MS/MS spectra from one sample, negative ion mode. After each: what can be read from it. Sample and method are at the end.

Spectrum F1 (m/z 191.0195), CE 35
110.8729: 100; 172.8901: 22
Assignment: Tentative composition C6H7O7-. This scan alone may not settle the call. Some main peaks are unassigned, so the spectrum may be mixed. The spectrum may be mixed. Observed at 15.5 min.

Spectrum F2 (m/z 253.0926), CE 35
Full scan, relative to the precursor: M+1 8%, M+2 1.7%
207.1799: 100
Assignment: Tentative composition C9H17O8-. Some main peaks are unassigned, so the spectrum may be mixed. Observed at 15.5 min.

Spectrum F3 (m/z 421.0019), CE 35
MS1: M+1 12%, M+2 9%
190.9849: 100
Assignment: Reads as inorganic or metal-containing ion. (p = 0.80). Observed at 15.5 min.

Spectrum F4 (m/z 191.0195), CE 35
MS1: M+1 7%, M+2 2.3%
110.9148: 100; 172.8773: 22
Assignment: Tentative composition C6H7O7-. This scan alone may not settle the call. Some main peaks are unassigned, so the spectrum may be mixed. Observed at 15.5 min.

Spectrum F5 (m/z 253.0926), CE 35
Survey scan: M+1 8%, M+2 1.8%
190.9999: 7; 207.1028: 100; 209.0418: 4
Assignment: Tentative composition C9H17O8-. Some main peaks are unassigned, so the spectrum may be mixed. Observed at 15.6 min.

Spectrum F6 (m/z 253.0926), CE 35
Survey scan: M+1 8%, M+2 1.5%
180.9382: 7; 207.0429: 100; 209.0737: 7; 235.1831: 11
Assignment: Tentative composition C9H17O8-. Some main peaks are unassigned, so the spectrum may be mixed. Observed at 15.6 min.

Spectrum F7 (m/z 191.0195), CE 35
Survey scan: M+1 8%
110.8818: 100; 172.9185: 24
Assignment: Tentative composition C6H7O7-. This scan alone may not settle the call. Some main peaks are unassigned, so the spectrum may be mixed. Observed at 15.6 min.

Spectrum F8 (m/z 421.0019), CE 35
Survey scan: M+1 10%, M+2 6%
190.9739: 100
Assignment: Reads as inorganic or metal-containing ion. This scan alone may not settle the call. (p = 0.78). Observed at 15.6 min.

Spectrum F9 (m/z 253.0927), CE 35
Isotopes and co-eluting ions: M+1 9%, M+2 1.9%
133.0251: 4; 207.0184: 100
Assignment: Tentative composition C9H17O8-. Some main peaks are unassigned, so the spectrum may be mixed. Observed at 15.6 min.

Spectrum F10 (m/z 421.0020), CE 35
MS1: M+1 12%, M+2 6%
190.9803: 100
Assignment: Reads as inorganic or metal-containing ion. This scan alone may not settle the call. (p = 0.78). Observed at 15.6 min.

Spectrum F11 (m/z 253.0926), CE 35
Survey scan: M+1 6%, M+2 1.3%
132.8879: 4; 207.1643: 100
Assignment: Tentative composition C9H17O8-. Some main peaks are unassigned, so the spectrum may be mixed. Observed at 15.7 min.

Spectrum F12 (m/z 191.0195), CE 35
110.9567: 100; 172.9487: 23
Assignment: Tentative composition C6H7O7-. This scan alone may not settle the call. Some main peaks are unassigned, so the spectrum may be mixed. The spectrum may be mixed. Observed at 15.7 min.

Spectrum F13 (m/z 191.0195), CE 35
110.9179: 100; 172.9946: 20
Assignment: Tentative composition C6H7O7-. Some main peaks are unassigned, so the spectrum may be mixed. The spectrum may be mixed. Observed at 15.7 min.

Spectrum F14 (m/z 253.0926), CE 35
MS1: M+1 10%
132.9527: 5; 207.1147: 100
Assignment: Tentative composition C9H17O8-. Some main peaks are unassigned, so the spectrum may be mixed. Observed at 15.7 min.

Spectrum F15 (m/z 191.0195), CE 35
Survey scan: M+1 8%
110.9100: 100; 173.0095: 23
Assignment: Tentative composition C6H7O7-. Some main peaks are unassigned, so the spectrum may be mixed. Observed at 15.7 min.

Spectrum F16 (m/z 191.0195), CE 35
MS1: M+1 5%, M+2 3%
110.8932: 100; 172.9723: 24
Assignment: Tentative composition C6H7O7-. This scan alone may not settle the call. Some main peaks are unassigned, so the spectrum may be mixed. Observed at 15.8 min.

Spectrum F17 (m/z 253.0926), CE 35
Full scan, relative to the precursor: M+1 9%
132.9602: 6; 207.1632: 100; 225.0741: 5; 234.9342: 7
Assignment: Tentative composition C9H17O8-. Some main peaks are unassigned, so the spectrum may be mixed. Observed at 15.8 min.

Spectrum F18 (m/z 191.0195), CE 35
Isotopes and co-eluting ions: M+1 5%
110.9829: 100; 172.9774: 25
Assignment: Tentative composition C6H7O7-. This scan alone may not settle the call. Some main peaks are unassigned, so the spectrum may be mixed. Observed at 15.8 min.

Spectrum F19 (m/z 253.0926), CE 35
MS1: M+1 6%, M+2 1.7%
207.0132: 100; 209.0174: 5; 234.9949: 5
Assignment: Tentative composition C9H17O8-. Some main peaks are unassigned, so the spectrum may be mixed. Observed at 15.8 min.

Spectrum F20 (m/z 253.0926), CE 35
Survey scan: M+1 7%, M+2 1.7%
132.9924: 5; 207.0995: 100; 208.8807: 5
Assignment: Tentative composition C9H17O8-. Some main peaks are unassigned, so the spectrum may be mixed. Observed at 15.9 min.

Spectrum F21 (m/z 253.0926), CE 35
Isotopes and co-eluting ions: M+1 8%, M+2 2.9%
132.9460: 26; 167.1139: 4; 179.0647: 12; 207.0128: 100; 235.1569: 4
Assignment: Tentative composition C9H17O8-. Some main peaks are unassigned, so the spectrum may be mixed. Observed at 16.0 min.

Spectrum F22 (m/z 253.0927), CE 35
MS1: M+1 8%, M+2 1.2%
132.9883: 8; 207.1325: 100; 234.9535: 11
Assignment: Tentative composition C9H17O8-. Some main peaks are unassigned, so the spectrum may be mixed. Observed at 16.0 min.

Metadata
Listed for the study as a whole: Petroselinum crispum, blank sample
Instrument: LTQ-FT (Thermo Fisher Scientific)
Sample metadata: tissue: root; cultivar: Paramount; organism: Petroselinum crispum; treatment: cultivation shelf grown
Project: LC-MS analysis of parsley
Accession: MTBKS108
